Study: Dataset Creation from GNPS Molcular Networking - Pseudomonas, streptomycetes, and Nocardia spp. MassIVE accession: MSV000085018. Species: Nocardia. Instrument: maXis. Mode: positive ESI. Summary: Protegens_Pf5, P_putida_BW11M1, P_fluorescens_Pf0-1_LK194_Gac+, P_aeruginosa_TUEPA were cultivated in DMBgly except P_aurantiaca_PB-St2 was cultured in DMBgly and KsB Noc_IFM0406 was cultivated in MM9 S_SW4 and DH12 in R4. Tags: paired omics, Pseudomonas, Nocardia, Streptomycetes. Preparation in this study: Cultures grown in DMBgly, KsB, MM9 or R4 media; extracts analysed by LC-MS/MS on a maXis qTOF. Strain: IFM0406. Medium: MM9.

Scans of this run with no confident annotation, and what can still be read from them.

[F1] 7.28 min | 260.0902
57.069  9.00 C4H9+
69.033  14.72 C4H5O+
71.049  15.14 C4H7O+
84.010  11.45
110.063  15.95
111.020  9.61
113.026  10.22
113.034  27.61 C4H5N2O2+
120.057  9.00 C6H6N3+
123.019  25.76 C5H3N2O2+
140.035  8.59 C6H6NO3+
141.030  32.30 C5H5N2O3+
143.047  8.59
156.040  9.00 C5H6N3O3+
160.097  14.51 C7H14NO3+
164.972  10.22
178.080  8.80
179.079  13.50
185.054  9.00
195.042  11.45
201.989  8.80
205.054  10.22
207.040  100.00 C9H7N2O4+
211.039  8.59
213.051  10.22 C8H9N2O5+
216.117  9.81
225.052  86.72 C9H9N2O5+
228.018  10.63
233.084  9.00
235.066  14.93
236.947  9.41
243.061  33.33 C9H11N2O6+
249.080  9.81
251.892  9.20
255.055  9.61
256.948  10.02
Which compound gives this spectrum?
[M+H]+ of C9H13N3O6; best candidate, uncertain: Pyrazofurin, NC(=O)c1n[nH]c(C2OC(CO)C(O)C2O)c1O. Confidence 0.57.
Possible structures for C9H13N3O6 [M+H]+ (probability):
Pyrazofurin, NC(=O)c1n[nH]c(C2OC(CO)C(O)C2O)c1O, p=57%
something else, p=43%

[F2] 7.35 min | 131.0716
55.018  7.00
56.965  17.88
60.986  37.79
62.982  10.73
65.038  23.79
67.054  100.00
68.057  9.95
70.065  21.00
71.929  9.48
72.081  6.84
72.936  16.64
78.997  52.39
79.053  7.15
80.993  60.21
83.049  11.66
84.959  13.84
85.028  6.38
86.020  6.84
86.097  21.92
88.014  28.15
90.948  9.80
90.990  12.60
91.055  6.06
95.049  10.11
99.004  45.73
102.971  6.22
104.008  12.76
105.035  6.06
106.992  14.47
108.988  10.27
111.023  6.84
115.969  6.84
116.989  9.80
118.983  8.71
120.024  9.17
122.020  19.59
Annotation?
Neutral losses: 2 H2O to 95.049, CH2O2 + H2O to 67.054. Small ions: 70.065 C4H8N+, 67.054 C5H7+, 65.038 C5H5+, 55.018 C3H3O+. Often a marker: 70.065 (proline immonium); isomers are possible.

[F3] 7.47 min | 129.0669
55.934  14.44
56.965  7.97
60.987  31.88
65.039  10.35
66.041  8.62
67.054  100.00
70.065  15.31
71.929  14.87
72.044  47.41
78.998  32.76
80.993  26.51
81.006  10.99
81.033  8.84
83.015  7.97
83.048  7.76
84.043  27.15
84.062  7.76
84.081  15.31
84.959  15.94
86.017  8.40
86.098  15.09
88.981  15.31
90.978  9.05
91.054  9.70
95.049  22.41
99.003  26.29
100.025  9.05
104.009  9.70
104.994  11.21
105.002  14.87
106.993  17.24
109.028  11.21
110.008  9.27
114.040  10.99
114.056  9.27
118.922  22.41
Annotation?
Tentative composition C5H9N2O2+. Much of the strong signal is not assigned to this ion.

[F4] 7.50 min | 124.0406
55.933  3.69
60.985  5.73
64.978  3.36
67.054  6.06
78.033  54.98 C5H4N+
79.036  8.50
79.054  6.13
80.049  100.00 C5H6N+
80.992  7.25
81.034  4.75 C5H5O+
81.045  3.16
81.070  3.30
84.047  3.96
84.959  66.60
95.048  3.16
96.044  30.00 C5H6NO+
96.067  3.63
100.024  3.76
100.999  4.02
101.009  3.69
102.970  4.81
104.010  5.14
105.044  4.22
105.070  4.42
106.004  3.82
106.065  12.59
108.045  5.34
112.039  4.75
114.972  4.42
122.023  4.61
122.097  10.68
124.039  64.26 precursor
Annotation?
C6H6NO2+; most likely C6H5NO2 as [M+H]+. No structure assigned. Confidence 0.75.
Possible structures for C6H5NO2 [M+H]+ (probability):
nicotinic acid, O=C(O)c1cccnc1, p=18%
something else, p=82%

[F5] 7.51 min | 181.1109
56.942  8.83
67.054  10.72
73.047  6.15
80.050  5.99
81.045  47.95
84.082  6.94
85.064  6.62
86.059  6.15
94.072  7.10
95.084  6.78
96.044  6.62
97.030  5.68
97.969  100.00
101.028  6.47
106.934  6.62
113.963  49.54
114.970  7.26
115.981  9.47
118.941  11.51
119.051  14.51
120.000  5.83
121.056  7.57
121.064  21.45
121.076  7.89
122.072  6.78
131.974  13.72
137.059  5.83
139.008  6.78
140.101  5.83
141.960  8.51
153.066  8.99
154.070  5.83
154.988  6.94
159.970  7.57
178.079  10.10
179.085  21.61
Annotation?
Small ions: 80.050 C5H6N+.

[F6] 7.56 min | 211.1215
56.965  11.09
67.054  7.73 C5H7+
68.050  9.75 C4H6N+
69.032  7.23
69.070  13.44 C5H9+
70.065  100.00 C4H8N+
80.049  7.73 C5H6N+
81.044  33.79 C4H5N2+
83.047  8.40
84.960  63.04
85.039  12.94 C3H5N2O+
86.097  24.54 C5H12N+
88.077  7.23
89.059  7.40
91.054  11.77 C7H7+
97.064  10.42 C6H9O+
97.993  7.73
98.061  17.14 C5H8NO+
114.094  9.24
116.003  8.07
118.064  8.57 C8H8N+
122.072  18.99 C6H8N3+
124.040  9.75 C6H6NO2+
125.986  10.75
136.931  10.75
137.019  12.10
138.127  7.06
139.098  22.52 C6H11N4+
145.973  7.56
156.973  8.23
166.977  9.24
183.148  32.45
193.109  10.93 C9H13N4O+
194.120  12.27
201.054  10.42
211.120  76.46 precursor
Identity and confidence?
Tentative composition C9H15N4O2+. The call may need more than this one scan. Confidence 0.81.

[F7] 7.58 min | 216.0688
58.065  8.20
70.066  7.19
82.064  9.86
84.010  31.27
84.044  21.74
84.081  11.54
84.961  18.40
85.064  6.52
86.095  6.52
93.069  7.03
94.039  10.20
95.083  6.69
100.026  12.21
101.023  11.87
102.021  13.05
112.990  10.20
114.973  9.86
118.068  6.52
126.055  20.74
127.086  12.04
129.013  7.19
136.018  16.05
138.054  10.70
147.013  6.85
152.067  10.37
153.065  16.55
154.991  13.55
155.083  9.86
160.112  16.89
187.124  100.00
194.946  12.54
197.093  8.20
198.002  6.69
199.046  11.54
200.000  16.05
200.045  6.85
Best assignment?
Small ions: 101.023 C4H5O3+, 84.081 C5H10N+, 84.044 C4H6NO+, 70.066 C4H8N+, 58.065 C3H8N+. Often a marker: 84.044 (glutamate or glutamine fragment); isomers are possible.

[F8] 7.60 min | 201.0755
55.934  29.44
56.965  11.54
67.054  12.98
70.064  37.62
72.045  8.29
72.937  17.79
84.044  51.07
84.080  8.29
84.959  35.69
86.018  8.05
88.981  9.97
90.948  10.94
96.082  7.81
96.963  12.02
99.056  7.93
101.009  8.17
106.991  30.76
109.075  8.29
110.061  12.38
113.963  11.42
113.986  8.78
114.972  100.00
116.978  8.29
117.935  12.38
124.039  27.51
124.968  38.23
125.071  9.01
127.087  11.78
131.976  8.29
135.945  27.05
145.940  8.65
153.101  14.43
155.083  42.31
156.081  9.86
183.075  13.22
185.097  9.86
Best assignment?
Small ions: 110.061 C6H8NO+, 99.056 C4H7N2O+, 96.082 C6H10N+, 84.044 C4H6NO+, 72.045 C3H6NO+, 70.064 C4H8N+, 67.054 C5H7+. Often a marker: 84.044 (glutamate or glutamine fragment), 70.064 (proline immonium); isomers are possible.

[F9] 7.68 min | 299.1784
107.049  100.00 C7H7O+
108.053  7.88
133.065  10.99 C9H9O+
148.076  3.73
150.092  9.83 C9H12NO+
162.092  3.97
176.107  4.50 C11H14NO+
191.118  6.11 C11H15N2O+
193.134  5.40 C11H17N2O+
282.149  4.49 C18H20NO2+
299.176  84.03 precursor
Best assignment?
Tentative composition C18H23N2O2+. Confidence 0.84.

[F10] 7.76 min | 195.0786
56.049  3.13
61.011  4.65
70.065  34.67 C4H8N+
71.068  3.31
72.081  7.90
81.034  3.56
88.022  16.67
98.060  6.81 C5H8NO+
107.050  23.78 C7H7O+
108.056  4.40
119.036  3.74
124.076  3.67
125.071  100.00 C6H9N2O+
126.073  4.28
135.044  4.10 C8H7O2+
136.062  69.34 C7H8N2O+•
137.065  3.25
148.076  6.44
153.066  5.01 C7H9N2O2+
167.118  3.40
176.058  3.80
195.078  14.31 precursor
What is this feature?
Tentative composition C9H11N2O3+. The call may need more than this one scan. Confidence 0.81.

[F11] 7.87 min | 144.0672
56.049  8.84 C3H6N+
58.065  10.06 C3H8N+
60.987  5.37
62.982  5.08
70.065  40.33 C4H8N+
72.081  3.62
74.024  96.97 C2H4NO2+
74.060  93.55 C3H8NO+
75.064  4.58
78.998  5.44
80.992  6.45
83.049  8.30 C5H7O+
84.045  30.20 C4H6NO+
84.960  13.24
85.028  11.38 C4H5O2+
86.060  4.22 C4H8NO+
90.988  5.83
92.050  3.72
96.080  7.16
97.029  8.45 C5H5O2+
98.060  6.05 C5H8NO+
99.004  6.30
100.112  100.00
102.055  97.07 C4H8NO2+
103.059  7.12
104.009  11.67
110.061  3.72
122.019  21.08
124.017  4.69
125.024  3.69
128.049  3.40
What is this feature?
Composition C6H10NO3+; not identified further. Class: Carboxylic acids and derivatives. Confidence 1.00.

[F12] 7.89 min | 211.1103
70.065  9.42 C4H8N+
84.959  6.65
124.076  6.99 C7H10NO+
125.071  4.21 C6H9N2O+
134.060  42.21 C8H8NO+
135.064  3.03
140.071  8.08 C7H10NO2+
151.088  4.17 C8H11N2O+
152.071  100.00 C8H10NO2+
153.074  10.27
166.097  3.25
195.076  4.86 C9H11N2O3+
211.108  10.78 precursor
Identity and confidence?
[M+H]+ of C10H14N2O3; best candidate, uncertain: CC(=O)NCc1c(CO)cnc(C)c1O. Confidence 0.62.
Possible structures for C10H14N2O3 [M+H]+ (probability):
CC(=O)NCc1c(CO)cnc(C)c1O, p=62%
CC(=O)NCc1c(C)cc(C)n(O)c1=O, p=4%
CC(=O)OCc1cnc(C)c(O)c1CN, p=4%
something else, p=30%

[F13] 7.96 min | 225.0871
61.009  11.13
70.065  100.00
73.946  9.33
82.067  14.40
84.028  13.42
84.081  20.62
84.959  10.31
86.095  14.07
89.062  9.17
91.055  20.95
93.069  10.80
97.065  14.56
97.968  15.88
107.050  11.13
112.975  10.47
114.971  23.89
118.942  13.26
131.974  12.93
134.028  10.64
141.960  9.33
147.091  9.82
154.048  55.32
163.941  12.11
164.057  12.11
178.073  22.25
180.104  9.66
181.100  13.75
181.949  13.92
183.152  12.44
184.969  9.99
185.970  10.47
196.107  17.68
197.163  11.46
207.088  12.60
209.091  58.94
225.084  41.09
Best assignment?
Small ions: 107.050 C7H7O+, 91.055 C7H7+, 84.081 C5H10N+, 70.065 C4H8N+. Often a marker: 91.055 (benzyl or tropylium), 84.081 (lysine or pipecolate immonium), 70.065 (proline immonium); isomers are possible.

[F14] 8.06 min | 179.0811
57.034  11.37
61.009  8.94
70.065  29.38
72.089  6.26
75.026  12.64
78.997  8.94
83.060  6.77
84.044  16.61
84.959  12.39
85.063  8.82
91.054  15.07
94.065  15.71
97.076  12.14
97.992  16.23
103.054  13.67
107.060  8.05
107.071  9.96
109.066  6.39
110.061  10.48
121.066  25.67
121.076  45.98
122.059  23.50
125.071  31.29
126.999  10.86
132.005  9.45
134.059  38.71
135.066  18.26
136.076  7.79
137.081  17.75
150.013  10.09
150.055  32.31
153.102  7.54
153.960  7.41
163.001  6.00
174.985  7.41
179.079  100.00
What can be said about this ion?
Neutral losses: CH3NO to 134.059. Small ions: 136.076 C8H10NO+, 121.076 C7H9N2+, 107.071 C4H11O3+, 103.054 C8H7+, 97.076 C5H9N2+, 94.065 C6H8N+, 91.054 C7H7+, 84.044 C4H6NO+, 83.060 C4H7N2+, 70.065 C4H8N+, 57.034 C3H5O+. Often a marker: 136.076 (tyrosine immonium), 91.054 (benzyl or tropylium), 84.044 (glutamate or glutamine fragment); isomers are possible.

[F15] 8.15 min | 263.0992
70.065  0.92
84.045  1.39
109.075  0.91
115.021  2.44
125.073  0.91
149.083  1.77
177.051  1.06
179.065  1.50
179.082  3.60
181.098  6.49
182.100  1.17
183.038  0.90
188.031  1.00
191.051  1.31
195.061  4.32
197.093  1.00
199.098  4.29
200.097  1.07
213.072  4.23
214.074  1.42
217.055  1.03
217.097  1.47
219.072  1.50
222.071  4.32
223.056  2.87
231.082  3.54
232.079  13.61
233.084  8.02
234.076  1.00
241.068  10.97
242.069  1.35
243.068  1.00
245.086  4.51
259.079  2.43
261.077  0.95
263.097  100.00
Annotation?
Tentative composition C12H15N4OS+.

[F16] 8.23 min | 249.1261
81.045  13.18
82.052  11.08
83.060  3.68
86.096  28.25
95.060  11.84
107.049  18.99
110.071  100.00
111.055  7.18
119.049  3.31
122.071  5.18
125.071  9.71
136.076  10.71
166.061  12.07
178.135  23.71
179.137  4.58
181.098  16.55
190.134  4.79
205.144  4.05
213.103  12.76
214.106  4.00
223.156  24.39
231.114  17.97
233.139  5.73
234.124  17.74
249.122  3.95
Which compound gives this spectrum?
Tentative composition C13H17N2O3+.
